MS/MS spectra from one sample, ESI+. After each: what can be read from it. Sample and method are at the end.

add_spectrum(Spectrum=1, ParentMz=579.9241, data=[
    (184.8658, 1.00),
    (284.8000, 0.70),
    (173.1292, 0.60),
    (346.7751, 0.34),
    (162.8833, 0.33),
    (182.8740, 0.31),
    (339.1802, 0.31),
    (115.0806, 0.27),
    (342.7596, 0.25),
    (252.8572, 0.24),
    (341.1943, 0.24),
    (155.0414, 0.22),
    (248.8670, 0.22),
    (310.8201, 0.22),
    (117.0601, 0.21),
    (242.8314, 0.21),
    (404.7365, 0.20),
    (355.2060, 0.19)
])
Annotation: Reads as inorganic or metal-containing ion. Estimated probability 0.65. Elutes at 9.0 min.

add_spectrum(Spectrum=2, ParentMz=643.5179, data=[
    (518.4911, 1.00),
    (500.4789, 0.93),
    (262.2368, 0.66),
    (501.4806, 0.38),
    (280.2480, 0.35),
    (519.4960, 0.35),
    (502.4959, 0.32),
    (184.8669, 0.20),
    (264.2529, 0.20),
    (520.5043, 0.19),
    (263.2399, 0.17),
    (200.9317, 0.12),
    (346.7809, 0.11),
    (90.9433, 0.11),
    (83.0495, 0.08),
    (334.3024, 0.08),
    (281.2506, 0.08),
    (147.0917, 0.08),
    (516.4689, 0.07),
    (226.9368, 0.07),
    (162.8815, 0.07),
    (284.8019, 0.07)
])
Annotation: Losses from the precursor: C2H8NO4P to 502.4959. By mass alone: 147.0917 C9H11N2+, 83.0495 C5H7O+. No confident formula. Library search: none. Elutes at 8.9 min.

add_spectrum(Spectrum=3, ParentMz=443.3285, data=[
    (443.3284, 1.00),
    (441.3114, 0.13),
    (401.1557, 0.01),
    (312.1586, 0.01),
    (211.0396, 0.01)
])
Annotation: Best ion formula, uncertain: C27H43N2O3+. Elutes at 6.0 min.

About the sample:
Instrument: maXis
Run type: blank
Method: C18 reverse phase, ESI positive, maXis
Dataset: Sarcophyton coral samples from Palau
